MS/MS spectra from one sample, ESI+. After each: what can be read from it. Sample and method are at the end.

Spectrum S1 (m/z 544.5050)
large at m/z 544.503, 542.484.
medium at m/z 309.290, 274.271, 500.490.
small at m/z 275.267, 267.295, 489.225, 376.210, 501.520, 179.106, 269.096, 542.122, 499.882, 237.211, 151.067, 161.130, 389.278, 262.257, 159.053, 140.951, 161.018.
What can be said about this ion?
Tentative composition C34H67NNaO2+. This ion alone may not settle the call. RT = 596 s

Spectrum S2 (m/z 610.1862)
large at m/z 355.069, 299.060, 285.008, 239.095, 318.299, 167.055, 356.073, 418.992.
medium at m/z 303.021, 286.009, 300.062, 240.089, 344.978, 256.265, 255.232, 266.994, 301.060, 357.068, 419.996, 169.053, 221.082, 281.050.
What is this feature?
Reads as siloxane background ion. RT = 604 s

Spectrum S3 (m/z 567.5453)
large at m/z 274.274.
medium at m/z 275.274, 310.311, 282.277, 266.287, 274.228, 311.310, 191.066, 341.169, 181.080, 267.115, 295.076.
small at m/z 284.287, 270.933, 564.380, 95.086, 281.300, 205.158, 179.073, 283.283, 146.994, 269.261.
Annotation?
Candidate ion formulas, none certain: C35H71N2O3+, score 0.58. Top candidate: [M+H]+ of C35H70N2O3. If C35H71N2O3+: fragments: 310.311 C20H40NO+, 274.274 C16H36NO2+, 266.287 C18H36N+, 205.158 C14H21O+, 95.086 C7H11+. RT = 605 s

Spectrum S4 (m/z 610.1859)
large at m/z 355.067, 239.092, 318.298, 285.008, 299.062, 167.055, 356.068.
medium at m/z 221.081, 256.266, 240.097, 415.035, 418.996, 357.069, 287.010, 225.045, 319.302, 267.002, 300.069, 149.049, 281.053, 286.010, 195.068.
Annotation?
Reads as siloxane background ion. This scan alone may not settle the call. RT = 607 s

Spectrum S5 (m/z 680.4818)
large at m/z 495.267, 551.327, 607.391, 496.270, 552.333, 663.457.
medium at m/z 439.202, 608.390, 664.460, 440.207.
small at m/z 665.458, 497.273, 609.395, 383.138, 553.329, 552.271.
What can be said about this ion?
[M+NH4]+ of C42H63O4P, probably Tris(2,4-di-tert-butylphenyl)phosphate, CC(C)(C)c1ccc(OP(=O)(Oc2ccc(C(C)(C)C)cc2C(C)(C)C)Oc2ccc(C(C)(C)C)cc2C(C)(C)C)c(C(C)(C)C)c1. RT = 616 s.
Structure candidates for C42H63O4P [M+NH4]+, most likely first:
0.80 Tris(2,4-di-tert-butylphenyl)phosphate, CC(C)(C)c1ccc(OP(=O)(Oc2ccc(C(C)(C)C)cc2C(C)(C)C)Oc2ccc(C(C)(C)C)cc2C(C)(C)C)c(C(C)(C)C)c1
0.20 something else
Peaks:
663.457 C42H64O4P+ (loss of NH3)
608.390 C37H55NO4P+ (loss of C5H12)
607.391 C38H56O4P+ (loss of C4H11N)
551.327 C34H48O4P+
495.267 C30H40O4P+
439.202 C26H32O4P+
383.138 C22H24O4P+

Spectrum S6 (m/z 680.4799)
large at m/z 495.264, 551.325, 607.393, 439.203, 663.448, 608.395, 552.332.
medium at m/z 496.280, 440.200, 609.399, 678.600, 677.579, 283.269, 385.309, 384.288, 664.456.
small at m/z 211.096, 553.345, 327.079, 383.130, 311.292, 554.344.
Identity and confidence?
[M+NH4]+ of C42H63O4P, probably Tris(2,4-di-tert-butylphenyl)phosphate, CC(C)(C)c1ccc(OP(=O)(Oc2ccc(C(C)(C)C)cc2C(C)(C)C)Oc2ccc(C(C)(C)C)cc2C(C)(C)C)c(C(C)(C)C)c1. Likely class: Organic phosphoric acids and derivatives. RT = 618 s.
Structure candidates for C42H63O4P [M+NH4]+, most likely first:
0.80 Tris(2,4-di-tert-butylphenyl)phosphate, CC(C)(C)c1ccc(OP(=O)(Oc2ccc(C(C)(C)C)cc2C(C)(C)C)Oc2ccc(C(C)(C)C)cc2C(C)(C)C)c(C(C)(C)C)c1
0.20 something else
Peaks:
664.456 C41H63NO4P+ (loss of CH4)
607.393 C38H56O4P+ (loss of C4H11N)
554.344 C33H49NO4P+
553.345 C34H50O4P+
495.264 C30H40O4P+
440.200 C25H31NO4P+
439.203 C26H32O4P+

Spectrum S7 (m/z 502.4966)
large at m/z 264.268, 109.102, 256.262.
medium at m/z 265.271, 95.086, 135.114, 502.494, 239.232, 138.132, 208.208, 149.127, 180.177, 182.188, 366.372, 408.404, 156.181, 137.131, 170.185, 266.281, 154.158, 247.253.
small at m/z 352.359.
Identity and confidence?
Candidate ion formulas, none certain: C34H64NO+, score 0.66. If C34H64NO+: fragment formulas: 366.372 C24H48NO+, 352.359 C23H46NO+, 264.268 C18H34N+, 256.262 C16H34NO+, 208.208 C14H26N+, 154.158 C10H20N+, 109.102 C8H13+, 95.086 C7H11+. RT = 619 s

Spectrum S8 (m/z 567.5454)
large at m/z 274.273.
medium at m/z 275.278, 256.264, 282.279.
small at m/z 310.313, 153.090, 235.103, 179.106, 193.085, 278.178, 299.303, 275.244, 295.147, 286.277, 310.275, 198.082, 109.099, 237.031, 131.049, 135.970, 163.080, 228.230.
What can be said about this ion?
Candidate ion formulas, none certain: C35H71N2O3+, score 0.40. RT = 624 s

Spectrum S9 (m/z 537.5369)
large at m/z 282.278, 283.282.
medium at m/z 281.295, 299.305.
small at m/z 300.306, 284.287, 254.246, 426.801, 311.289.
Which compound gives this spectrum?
Tentatively N-[2-(hexadecanoylamino)ethyl]hexadecanamide, CCCCCCCCCCCCCCCC(=O)NCCNC(=O)CCCCCCCCCCCCCCC or a related isomer (C34H68N2O2, [M+H]+). Likely class: Fatty Acyls. RT = 625 s.
Structure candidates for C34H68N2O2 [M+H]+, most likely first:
0.68 N-[2-(hexadecanoylamino)ethyl]hexadecanamide, CCCCCCCCCCCCCCCC(=O)NCCNC(=O)CCCCCCCCCCCCCCC
0.32 something else
Peaks:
299.305 C18H39N2O+
282.278 C18H36NO+
281.295 C18H37N2+

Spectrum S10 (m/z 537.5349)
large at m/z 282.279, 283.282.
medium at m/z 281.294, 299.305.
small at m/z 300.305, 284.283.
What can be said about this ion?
Tentatively N-[2-(hexadecanoylamino)ethyl]hexadecanamide, CCCCCCCCCCCCCCCC(=O)NCCNC(=O)CCCCCCCCCCCCCCC or a related isomer (C34H68N2O2, [M+H]+). Likely class: Fatty Acyls. RT = 628 s.
Structure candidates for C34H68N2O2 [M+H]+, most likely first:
0.68 N-[2-(hexadecanoylamino)ethyl]hexadecanamide, CCCCCCCCCCCCCCCC(=O)NCCNC(=O)CCCCCCCCCCCCCCC
0.32 something else
Peaks:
299.305 C18H39N2O+
282.279 C18H36NO+
281.294 C18H37N2+

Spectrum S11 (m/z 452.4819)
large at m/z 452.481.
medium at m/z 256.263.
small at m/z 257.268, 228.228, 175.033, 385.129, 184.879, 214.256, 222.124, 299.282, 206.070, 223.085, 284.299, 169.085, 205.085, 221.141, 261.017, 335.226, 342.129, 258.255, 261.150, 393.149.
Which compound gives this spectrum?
Tentatively N-tetradecylhexadecanamide, CCCCCCCCCCCCCCCC(=O)NCCCCCCCCCCCCCC or a related isomer (C30H61NO, [M+H]+). RT = 636 s

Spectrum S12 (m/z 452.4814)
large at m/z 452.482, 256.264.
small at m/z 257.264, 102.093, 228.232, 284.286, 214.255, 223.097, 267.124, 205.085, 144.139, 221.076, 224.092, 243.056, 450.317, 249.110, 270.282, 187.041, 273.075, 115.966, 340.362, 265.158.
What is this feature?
Likely N-tetradecylhexadecanamide, CCCCCCCCCCCCCCCC(=O)NCCCCCCCCCCCCCC or a close isomer (C30H61NO, [M+H]+). Likely class: Fatty Acyls. RT = 637 s.
Structure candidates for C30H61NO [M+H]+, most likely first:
0.70 N-tetradecylhexadecanamide, CCCCCCCCCCCCCCCC(=O)NCCCCCCCCCCCCCC
0.30 something else
Peaks:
452.482 precursor
270.282 C17H36NO+
256.264 C16H34NO+
228.232 C14H30NO+
214.255 C14H32N+
144.139 C8H18NO+

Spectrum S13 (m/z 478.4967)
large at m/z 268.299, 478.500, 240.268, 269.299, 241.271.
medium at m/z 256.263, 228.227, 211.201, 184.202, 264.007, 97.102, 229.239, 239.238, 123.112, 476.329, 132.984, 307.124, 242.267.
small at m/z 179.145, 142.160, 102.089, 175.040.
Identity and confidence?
Tentative composition C32H64NO+. RT = 637 s.
Structure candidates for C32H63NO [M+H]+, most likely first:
0.16 N-[(Z)-octadec-9-enyl]tetradecanamide, CCCCCCCCC=CCCCCCCCCNC(=O)CCCCCCCCCCCCC
0.06 N-[(Z)-hexadec-9-enyl]hexadecanamide, CCCCCCC=CCCCCCCCCNC(=O)CCCCCCCCCCCCCCC
0.78 something else
Peaks:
478.500 precursor
268.299 C18H38N+
256.263 C16H34NO+
240.268 C16H34N+
239.238 C16H31O+
179.145 C12H19O+
142.160 C9H20N+
97.102 C7H13+

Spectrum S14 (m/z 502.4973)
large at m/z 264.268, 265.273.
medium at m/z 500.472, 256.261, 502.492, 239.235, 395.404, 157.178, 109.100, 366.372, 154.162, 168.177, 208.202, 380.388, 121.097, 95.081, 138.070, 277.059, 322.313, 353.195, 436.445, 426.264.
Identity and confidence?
Tentative composition C34H64NO+. RT = 639 s.
Peaks:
380.388 C25H50NO+
366.372 C24H48NO+
322.313 C21H40NO+
264.268 C18H34N+

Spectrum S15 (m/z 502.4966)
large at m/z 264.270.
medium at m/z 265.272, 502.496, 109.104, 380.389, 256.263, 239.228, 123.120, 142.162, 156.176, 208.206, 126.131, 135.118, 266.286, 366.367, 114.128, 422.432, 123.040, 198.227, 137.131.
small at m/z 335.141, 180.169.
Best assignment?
Low-mass fragments fit 156.176 C10H22N+, 135.118 C10H15+, 114.128 C7H16N+. Candidate ion formulas, none certain: C34H64NO+, score 0.44. RT = 640 s

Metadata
Species: Bacillus subtilis
MS platform: maXis
Run type: standard
Strain: EA-CB0015
Study: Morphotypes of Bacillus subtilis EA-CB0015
